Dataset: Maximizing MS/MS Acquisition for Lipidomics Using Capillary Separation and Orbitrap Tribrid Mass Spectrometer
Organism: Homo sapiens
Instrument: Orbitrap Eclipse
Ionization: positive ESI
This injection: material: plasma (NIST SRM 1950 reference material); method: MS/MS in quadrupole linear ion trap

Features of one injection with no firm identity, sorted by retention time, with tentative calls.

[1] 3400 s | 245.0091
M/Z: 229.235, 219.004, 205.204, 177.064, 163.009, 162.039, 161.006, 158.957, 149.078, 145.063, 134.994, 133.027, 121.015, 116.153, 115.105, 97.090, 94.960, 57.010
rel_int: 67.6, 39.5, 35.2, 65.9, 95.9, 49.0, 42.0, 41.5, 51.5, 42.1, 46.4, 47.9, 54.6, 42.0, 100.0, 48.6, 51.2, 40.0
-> No formula scored well. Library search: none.

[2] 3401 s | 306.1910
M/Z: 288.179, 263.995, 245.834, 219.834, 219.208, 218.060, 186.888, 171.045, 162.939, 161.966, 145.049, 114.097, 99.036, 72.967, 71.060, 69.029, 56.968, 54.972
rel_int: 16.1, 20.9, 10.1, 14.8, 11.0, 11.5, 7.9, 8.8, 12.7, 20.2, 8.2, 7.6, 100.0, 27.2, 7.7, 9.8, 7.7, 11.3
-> Neutral losses: H2O to 288.179. No formula scored well. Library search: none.

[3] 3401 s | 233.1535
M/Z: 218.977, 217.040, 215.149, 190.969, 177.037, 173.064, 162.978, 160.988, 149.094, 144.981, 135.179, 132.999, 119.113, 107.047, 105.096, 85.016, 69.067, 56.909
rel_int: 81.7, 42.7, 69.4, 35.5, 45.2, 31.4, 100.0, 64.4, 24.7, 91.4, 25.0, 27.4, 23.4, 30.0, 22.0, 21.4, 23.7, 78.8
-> No formula scored well. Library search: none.

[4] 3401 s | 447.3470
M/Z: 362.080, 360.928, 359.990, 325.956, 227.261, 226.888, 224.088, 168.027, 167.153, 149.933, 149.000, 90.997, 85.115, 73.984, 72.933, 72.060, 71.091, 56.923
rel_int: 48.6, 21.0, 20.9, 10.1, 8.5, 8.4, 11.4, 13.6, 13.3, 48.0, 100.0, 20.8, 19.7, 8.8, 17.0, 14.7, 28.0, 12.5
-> Ion formula probably C28H47O4+. Some main peaks are unassigned, so the spectrum may be mixed.

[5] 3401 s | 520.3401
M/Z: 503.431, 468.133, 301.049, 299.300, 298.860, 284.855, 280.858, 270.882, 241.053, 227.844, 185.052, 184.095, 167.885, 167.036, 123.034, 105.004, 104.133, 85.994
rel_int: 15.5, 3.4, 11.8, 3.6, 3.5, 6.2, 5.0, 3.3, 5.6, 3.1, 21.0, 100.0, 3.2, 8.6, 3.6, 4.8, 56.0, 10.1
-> Ion formula C26H51NO7P+; adduct and structure open. This scan alone may not settle the call.

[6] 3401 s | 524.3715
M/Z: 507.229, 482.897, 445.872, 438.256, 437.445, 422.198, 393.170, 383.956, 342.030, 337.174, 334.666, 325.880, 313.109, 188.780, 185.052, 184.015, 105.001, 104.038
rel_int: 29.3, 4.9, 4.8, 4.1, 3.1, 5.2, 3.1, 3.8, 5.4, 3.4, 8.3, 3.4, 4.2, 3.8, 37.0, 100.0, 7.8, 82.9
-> Ion formula probably C26H55NO7P+. Likely class: Glycerophospholipids. (p = 0.85).
Annotated peaks: 184.015: C7H7NO3P+

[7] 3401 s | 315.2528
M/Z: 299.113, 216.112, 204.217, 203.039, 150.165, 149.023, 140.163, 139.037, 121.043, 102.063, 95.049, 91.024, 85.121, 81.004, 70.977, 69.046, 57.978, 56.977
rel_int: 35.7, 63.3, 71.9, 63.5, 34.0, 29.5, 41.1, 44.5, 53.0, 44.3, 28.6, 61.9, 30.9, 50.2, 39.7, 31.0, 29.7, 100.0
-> No formula scored well. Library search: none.

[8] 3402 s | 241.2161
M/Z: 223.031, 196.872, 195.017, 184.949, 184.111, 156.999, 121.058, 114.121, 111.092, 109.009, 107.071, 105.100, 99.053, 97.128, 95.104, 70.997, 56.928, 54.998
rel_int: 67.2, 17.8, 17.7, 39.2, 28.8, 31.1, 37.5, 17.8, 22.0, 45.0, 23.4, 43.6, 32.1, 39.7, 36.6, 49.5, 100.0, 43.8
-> Ion formula probably C15H29O2+. Some main peaks are unassigned, so the spectrum may be mixed.

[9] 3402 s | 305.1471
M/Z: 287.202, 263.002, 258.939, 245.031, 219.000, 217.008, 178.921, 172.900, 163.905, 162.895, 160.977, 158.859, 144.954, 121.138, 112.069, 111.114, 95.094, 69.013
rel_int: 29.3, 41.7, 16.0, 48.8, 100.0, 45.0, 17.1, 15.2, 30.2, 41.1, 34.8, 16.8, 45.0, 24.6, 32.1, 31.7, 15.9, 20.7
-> Ion formula probably C14H22N2NaO4+. This ion alone may not settle the call. Some main peaks are unassigned, so the spectrum may be mixed.

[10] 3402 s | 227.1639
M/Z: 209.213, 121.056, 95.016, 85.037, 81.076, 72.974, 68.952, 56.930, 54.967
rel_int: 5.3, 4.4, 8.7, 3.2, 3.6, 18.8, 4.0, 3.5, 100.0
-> Ion formula C13H23O3+; adduct and structure open. This scan alone may not settle the call. Some main peaks are unassigned, so the spectrum may be mixed.

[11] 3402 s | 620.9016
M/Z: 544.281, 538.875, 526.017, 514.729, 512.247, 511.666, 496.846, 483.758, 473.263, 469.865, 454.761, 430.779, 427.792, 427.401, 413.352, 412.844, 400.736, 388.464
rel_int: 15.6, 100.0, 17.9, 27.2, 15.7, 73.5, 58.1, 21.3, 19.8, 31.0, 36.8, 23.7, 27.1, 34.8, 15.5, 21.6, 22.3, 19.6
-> Likely inorganic or metal-containing ion. (p = 0.65)

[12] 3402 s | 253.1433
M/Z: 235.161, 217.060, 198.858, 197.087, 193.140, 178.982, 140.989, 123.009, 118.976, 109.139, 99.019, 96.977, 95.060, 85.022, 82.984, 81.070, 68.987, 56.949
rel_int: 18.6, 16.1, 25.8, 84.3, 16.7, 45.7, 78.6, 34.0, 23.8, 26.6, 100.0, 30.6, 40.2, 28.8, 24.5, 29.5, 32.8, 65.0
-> No formula scored well. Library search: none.

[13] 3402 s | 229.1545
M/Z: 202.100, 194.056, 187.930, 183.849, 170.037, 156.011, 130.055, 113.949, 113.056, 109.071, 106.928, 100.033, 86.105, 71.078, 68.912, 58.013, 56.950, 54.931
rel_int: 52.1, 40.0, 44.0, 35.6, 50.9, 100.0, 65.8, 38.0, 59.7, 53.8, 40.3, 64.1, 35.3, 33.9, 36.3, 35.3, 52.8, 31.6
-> Ion formula probably C11H21N2O3+. This scan alone may not settle the call. Some main peaks are unassigned, so the spectrum may be mixed.

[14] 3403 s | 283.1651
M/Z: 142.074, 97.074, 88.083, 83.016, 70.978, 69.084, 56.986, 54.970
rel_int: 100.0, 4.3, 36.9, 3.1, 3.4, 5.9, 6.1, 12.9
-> Ion formula probably C14H23N2O4+. This scan alone may not settle the call. (p = 0.73).
Ranked candidates for C7H11NO2 [2M+H]+: 0.24 1-morpholin-4-ylprop-2-en-1-one, C=CC(=O)N1CCOCC1 | 0.76 none of these

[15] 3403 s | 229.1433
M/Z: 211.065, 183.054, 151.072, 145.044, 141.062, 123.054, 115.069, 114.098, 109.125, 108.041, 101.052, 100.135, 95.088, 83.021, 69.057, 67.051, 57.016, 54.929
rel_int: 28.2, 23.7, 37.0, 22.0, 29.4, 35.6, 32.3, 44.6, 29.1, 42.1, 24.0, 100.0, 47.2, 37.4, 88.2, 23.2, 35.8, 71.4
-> Ion formula probably C12H21O4+. This ion alone may not settle the call.
